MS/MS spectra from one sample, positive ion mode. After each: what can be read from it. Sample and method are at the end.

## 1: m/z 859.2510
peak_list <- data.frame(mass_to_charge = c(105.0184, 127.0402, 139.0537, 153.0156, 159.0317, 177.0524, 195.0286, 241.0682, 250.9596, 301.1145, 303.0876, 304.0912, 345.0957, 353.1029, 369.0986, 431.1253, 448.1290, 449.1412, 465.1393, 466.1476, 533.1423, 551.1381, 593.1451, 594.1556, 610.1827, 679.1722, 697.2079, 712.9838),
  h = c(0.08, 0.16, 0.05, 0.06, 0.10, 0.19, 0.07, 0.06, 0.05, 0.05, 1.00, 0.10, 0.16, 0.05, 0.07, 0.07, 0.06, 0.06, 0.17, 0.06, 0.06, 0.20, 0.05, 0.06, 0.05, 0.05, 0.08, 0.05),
  ann = c("C3H5O4+", NA, "C11H7+", NA, NA, NA, "C9H7O5+", "C11H13O6+", NA, "C10H21O10+", "C16H15O6+", NA, "C18H17O7+", "C20H17O6+", "C20H17O7+", "C29H19O4+", NA, NA, "C22H25O11+", NA, NA, "C25H27O14+", NA, NA, NA, "C27H35O20+", NA, NA))
Annotation: C37H47O23+; most likely C37H46O23 as [M+H]+. No structure assigned. Confidence 0.85. Eluted at 2.4 min.

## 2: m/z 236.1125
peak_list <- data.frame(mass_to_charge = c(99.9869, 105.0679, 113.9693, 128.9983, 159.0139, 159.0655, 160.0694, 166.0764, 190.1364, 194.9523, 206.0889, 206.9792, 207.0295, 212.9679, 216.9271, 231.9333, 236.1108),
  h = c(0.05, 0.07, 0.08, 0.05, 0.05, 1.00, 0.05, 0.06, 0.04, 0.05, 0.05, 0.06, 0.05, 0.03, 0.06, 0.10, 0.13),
  ann = c(NA, NA, NA, NA, NA, "C7H11O4+ (loss of C2H7NO2)", NA, NA, NA, NA, NA, NA, NA, NA, NA, NA, "C9H18NO6+ precursor"))
Annotation: [M+NH4]+ of C9H14O6; a weak lead is triacetin, CC(=O)OCC(COC(C)=O)OC(C)=O or something close to it. This scan alone may not settle the call. Confidence 0.61. Eluted at 2.5 min.
Structure candidates for C9H14O6 [M+NH4]+, most likely first: 48% triacetin, CC(=O)OCC(COC(C)=O)OC(C)=O; 5% 1,1-diacetyloxypropan-2-yl acetate, CC(=O)OC(C)C(OC(C)=O)OC(C)=O; 3% [2-acetyloxy-2-(2-oxopropoxy)ethyl] acetate, CC(=O)COC(COC(C)=O)OC(C)=O; 44% something else

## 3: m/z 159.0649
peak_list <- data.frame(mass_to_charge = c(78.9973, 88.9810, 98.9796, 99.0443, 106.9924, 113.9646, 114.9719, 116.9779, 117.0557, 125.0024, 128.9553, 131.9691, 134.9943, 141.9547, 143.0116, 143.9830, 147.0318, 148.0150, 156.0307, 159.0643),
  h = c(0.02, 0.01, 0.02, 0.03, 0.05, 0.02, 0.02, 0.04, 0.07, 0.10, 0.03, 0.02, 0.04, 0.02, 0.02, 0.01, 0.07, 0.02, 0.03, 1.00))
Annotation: The ion is C7H11O4+. This scan alone may not settle the call. Eluted at 2.5 min.

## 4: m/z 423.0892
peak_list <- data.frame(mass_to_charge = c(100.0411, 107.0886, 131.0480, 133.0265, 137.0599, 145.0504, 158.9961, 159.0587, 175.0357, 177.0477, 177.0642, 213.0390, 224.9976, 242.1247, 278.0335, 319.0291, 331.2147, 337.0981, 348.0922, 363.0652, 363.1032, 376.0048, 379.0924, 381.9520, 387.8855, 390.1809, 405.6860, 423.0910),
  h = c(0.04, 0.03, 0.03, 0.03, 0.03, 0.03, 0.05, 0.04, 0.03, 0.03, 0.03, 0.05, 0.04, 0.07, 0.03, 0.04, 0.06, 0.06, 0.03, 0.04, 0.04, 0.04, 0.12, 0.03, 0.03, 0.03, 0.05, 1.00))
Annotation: Best ion formula, uncertain: C17H20NaO11+. This scan alone may not settle the call. Eluted at 2.5 min.

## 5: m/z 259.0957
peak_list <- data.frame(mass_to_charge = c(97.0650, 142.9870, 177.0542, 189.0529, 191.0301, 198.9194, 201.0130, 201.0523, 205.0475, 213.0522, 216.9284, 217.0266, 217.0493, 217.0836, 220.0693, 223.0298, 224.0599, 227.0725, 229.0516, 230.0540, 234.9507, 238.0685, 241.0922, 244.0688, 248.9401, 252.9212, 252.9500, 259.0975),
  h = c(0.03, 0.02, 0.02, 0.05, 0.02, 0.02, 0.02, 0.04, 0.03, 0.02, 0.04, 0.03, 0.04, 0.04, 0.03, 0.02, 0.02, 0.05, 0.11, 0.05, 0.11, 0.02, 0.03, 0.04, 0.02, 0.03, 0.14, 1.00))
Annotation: Best ion formula, uncertain: C15H15O4+. Eluted at 2.5 min.

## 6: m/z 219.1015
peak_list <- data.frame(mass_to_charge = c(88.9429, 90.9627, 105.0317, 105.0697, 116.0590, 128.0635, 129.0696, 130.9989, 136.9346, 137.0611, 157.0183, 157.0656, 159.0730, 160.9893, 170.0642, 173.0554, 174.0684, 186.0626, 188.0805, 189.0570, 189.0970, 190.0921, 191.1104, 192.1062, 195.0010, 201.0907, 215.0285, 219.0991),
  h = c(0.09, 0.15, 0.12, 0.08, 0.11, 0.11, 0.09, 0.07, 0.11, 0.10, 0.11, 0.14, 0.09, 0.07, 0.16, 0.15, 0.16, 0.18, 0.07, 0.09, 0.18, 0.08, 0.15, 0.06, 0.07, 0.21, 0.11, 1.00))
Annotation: The ion is C13H15O3+. Eluted at 2.6 min.

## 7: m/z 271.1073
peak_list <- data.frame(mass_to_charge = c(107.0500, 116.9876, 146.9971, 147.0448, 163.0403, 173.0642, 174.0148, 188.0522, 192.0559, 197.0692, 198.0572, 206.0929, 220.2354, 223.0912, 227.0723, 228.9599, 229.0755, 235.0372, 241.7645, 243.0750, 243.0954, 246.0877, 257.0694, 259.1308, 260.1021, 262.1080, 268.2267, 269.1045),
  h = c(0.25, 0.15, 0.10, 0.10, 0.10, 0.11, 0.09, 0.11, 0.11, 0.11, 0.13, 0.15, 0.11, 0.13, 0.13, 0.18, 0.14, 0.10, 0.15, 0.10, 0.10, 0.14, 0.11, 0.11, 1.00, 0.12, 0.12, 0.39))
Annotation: Losses from the precursor: C2H4 to 243.0750. Eluted at 2.6 min.

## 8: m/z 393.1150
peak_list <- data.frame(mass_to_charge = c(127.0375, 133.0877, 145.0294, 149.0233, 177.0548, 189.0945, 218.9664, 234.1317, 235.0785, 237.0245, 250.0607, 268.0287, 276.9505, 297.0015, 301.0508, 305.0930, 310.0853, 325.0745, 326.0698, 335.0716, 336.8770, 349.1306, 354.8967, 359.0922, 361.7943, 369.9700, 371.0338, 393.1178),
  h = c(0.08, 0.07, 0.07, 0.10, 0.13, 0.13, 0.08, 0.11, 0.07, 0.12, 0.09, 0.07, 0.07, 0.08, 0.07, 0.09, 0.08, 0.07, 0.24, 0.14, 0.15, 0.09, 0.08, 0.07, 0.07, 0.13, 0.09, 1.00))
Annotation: Best ion formula, uncertain: C17H22NaO9+. This ion alone may not settle the call. Eluted at 2.6 min.

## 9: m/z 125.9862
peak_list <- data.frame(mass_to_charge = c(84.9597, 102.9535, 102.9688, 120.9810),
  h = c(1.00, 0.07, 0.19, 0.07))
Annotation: Likely calcium adduct ion: CaC3H4NO2+. Confidence 0.65. Eluted at 2.6 min.

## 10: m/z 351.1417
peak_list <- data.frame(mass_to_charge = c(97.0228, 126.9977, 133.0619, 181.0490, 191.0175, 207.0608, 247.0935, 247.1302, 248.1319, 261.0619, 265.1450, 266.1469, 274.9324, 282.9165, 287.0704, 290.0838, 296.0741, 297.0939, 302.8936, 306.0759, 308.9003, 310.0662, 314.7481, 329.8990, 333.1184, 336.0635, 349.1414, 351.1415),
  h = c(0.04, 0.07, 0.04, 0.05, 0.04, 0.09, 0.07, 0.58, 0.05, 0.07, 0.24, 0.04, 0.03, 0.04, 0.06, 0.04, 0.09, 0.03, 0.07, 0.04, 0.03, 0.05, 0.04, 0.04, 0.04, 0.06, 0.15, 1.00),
  ann = c(NA, NA, "C7H10NaO+", "C9H9O4+", NA, "C9H12NaO4+", "C12H16NaO4+", "C13H20NaO3+", NA, NA, "C15H21O4+ (loss of CH3NaO3)", NA, NA, NA, NA, NA, NA, NA, NA, NA, NA, NA, NA, NA, NA, NA, NA, "C16H24NaO7+ precursor"))
Annotation: Best ion formula, uncertain: C16H24NaO7+. Confidence 0.60. Eluted at 2.6 min.

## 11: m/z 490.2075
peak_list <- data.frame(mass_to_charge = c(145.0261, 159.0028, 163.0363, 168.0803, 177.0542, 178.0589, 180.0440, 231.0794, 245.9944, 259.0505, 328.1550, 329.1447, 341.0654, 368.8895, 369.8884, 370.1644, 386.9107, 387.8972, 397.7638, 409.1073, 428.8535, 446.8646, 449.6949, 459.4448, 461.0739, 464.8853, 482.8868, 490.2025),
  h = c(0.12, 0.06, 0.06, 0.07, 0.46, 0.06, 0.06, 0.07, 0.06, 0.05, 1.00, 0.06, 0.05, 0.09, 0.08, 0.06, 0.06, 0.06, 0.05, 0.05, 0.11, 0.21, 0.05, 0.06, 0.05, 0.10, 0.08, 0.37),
  ann = c(NA, NA, NA, "C12H10N+", "C10H9O3+", NA, NA, "C17H11O+", NA, NA, "C19H22NO4+", NA, NA, NA, NA, "C21H24NO5+", NA, NA, NA, NA, NA, NA, NA, NA, NA, NA, NA, "C25H32NO9+ precursor"))
Annotation: C25H32NO9+; most likely C25H31NO9 as [M+H]+. No structure assigned. This scan alone may not settle the call. Confidence 0.92. Eluted at 2.7 min.

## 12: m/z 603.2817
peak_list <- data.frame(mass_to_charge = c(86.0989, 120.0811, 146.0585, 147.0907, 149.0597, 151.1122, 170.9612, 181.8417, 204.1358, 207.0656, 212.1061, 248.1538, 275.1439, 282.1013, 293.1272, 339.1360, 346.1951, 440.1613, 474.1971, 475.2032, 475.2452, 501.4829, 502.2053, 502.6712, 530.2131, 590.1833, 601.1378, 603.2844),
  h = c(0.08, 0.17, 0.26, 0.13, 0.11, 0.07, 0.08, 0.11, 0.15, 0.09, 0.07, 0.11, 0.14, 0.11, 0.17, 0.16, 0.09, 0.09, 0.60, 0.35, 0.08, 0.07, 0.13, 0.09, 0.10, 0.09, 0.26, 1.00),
  ann = c(NA, "C8H10N+", NA, "C9H11N2+", "C9H9O2+", "C10H15O+", NA, NA, NA, NA, "C14H14NO+", NA, "C20H19O+", "C19H12N3+", "C18H17N2O2+", NA, "C15H28N3O6+", NA, NA, "C31H27N2O3+", NA, NA, NA, NA, "C31H32NO7+ (loss of C2H7N3)", NA, NA, "C33H39N4O7+ precursor"))
Annotation: C33H39N4O7+; most likely C33H38N4O7 as [M+H]+. No structure assigned. This scan alone may not settle the call. Confidence 0.79. Eluted at 2.7 min.

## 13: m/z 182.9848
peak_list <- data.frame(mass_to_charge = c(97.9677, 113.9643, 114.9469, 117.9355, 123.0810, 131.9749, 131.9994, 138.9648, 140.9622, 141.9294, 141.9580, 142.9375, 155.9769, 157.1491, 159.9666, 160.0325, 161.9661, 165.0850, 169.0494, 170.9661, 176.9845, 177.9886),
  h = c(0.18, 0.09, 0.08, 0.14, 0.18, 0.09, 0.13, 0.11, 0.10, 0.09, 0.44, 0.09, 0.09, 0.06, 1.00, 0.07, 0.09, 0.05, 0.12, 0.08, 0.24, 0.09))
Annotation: Likely inorganic or metal-containing ion. This scan alone may not settle the call. Confidence 0.78. Eluted at 2.7 min.

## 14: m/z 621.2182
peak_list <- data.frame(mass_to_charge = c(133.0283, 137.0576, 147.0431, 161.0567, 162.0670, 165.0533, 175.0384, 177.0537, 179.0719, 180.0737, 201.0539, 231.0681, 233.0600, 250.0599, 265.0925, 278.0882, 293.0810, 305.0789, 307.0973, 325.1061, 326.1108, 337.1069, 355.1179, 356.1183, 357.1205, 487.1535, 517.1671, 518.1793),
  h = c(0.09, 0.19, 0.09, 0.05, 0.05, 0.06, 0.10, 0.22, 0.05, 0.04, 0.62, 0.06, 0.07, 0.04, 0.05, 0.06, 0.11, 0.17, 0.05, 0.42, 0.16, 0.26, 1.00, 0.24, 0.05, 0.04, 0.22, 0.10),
  ann = c("C8H5O2+", NA, "C9H7O2+", NA, NA, "C9H9O3+", "C10H7O3+", "C10H9O3+", NA, NA, "C12H9O3+", NA, "C16H9O2+", NA, "C10H17O8+", NA, "C18H13O4+", "C19H13O4+", "C19H15O4+", "C19H17O5+", NA, "C20H17O5+", "C20H19O6+", NA, NA, NA, "C26H29O11+", NA))
Annotation: [M+H]+ of C30H36O14; a weak lead is COc1cc(C2Oc3c(OC)cc(C=CC(=O)OCC4OC(OC(C)(C)C(=O)O)C(O)C(O)C4O)cc3C2CO)ccc1O or something close to it. Confidence 0.56. Eluted at 2.7 min.
Structure candidates for C30H36O14 [M+H]+, most likely first: 56% COc1cc(C2Oc3c(OC)cc(C=CC(=O)OCC4OC(OC(C)(C)C(=O)O)C(O)C(O)C4O)cc3C2CO)ccc1O; 44% something else

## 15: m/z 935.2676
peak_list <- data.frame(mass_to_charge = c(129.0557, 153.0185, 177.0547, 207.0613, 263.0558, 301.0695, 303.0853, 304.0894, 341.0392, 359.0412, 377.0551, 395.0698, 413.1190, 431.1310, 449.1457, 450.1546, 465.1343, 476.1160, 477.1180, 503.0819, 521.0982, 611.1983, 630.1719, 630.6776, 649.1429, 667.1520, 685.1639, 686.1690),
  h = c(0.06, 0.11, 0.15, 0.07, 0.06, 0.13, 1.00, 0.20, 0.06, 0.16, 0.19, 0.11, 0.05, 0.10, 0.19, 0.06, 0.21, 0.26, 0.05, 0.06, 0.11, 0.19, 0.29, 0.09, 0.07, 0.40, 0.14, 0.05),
  ann = c("C6H9O3+", "C7H5O4+", "C10H9O3+", NA, "C13H11O6+", "C16H13O6+", "C16H15O6+", NA, NA, "C17H11O9+", "C10H17O15+", NA, NA, NA, NA, NA, NA, NA, NA, "C23H19O13+", "C16H25O19+", NA, NA, NA, NA, NA, NA, NA))
Annotation: C39H51O26+; most likely C39H50O26 as [M+H]+. No structure assigned. Confidence 0.74. Eluted at 2.8 min.

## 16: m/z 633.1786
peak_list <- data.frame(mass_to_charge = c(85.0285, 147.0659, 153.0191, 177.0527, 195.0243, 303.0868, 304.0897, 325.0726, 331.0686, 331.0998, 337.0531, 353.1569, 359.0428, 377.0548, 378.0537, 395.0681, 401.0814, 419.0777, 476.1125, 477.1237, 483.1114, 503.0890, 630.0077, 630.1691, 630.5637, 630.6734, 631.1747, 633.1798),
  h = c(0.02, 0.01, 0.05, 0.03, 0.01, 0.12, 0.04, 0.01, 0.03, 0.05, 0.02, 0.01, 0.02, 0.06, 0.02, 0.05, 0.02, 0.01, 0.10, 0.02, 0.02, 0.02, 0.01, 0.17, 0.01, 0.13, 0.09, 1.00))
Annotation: The ion is C28H34NaO15+. Eluted at 2.8 min.

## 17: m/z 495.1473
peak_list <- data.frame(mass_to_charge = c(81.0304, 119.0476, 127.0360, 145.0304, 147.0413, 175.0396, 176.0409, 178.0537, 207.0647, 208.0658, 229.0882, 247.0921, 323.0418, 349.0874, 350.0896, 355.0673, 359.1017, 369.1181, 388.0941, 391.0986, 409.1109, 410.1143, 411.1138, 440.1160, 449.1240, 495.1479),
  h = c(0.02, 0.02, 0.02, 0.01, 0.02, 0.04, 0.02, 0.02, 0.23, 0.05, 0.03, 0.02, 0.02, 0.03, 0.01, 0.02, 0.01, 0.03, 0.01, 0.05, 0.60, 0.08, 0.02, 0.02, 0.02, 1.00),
  ann = c(NA, NA, NA, NA, NA, "C10H7O3+", NA, NA, "C11H11O4+", NA, NA, "C12H16NaO4+", NA, "C15H18NaO8+", NA, "C15H15O10+", NA, NA, NA, NA, NA, NA, NA, NA, NA, "C21H28NaO12+ precursor"))
Annotation: Likely COc1cc(C=CC(=O)OCC2OC(OC(C)(C)C(=O)O)C(O)C(O)C2O)cc(OC)c1O or a close isomer (C21H28O12, [M+Na]+). Confidence 0.72. Eluted at 2.8 min.
Structure candidates for C21H28O12 [M+Na]+, most likely first: 72% COc1cc(C=CC(=O)OCC2OC(OC(C)(C)C(=O)O)C(O)C(O)C2O)cc(OC)c1O; 28% something else

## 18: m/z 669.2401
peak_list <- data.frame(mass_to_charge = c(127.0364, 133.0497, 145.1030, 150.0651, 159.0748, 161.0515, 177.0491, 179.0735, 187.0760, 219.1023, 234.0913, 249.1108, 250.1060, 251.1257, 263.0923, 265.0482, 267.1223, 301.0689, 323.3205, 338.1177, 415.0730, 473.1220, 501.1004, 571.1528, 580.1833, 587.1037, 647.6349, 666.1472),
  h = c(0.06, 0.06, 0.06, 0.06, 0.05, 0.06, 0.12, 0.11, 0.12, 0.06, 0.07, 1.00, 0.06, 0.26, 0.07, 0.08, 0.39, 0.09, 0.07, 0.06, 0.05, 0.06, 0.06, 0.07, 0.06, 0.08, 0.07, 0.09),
  ann = c(NA, "C5H9O4+", NA, NA, NA, NA, NA, NA, "C12H11O2+", "C13H15O3+", NA, "C14H17O4+", NA, "C14H19O4+", "C14H15O5+", "C16H9O4+", "C14H19O5+", "C16H13O6+", NA, NA, "C13H19O15+", NA, NA, NA, NA, NA, NA, NA))
Annotation: Best ion formula, uncertain: C31H41O16+. Confidence 0.90. Eluted at 2.8 min.

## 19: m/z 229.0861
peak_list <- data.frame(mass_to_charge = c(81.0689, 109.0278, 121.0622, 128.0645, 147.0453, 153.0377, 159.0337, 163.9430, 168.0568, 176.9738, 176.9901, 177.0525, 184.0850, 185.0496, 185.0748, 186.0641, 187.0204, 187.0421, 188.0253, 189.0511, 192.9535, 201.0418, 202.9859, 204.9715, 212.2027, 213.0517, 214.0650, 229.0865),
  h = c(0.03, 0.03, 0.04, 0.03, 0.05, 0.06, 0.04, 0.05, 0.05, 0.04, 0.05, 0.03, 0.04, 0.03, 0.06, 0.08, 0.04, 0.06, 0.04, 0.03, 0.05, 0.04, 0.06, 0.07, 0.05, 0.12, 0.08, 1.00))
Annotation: Best ion formula, uncertain: C14H13O3+. Eluted at 2.9 min.

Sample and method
Species: Citrus sinensis
Mass spectrometer: maXis 4G
Preparation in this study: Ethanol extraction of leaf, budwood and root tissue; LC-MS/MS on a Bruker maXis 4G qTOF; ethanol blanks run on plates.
Disease rating: 1
Material: Budwood
Strain: Hamlin scion
Health: Survivor
Setting: orchard grove
Extract: ethanol
Genotype: rootstock Swingle
Title: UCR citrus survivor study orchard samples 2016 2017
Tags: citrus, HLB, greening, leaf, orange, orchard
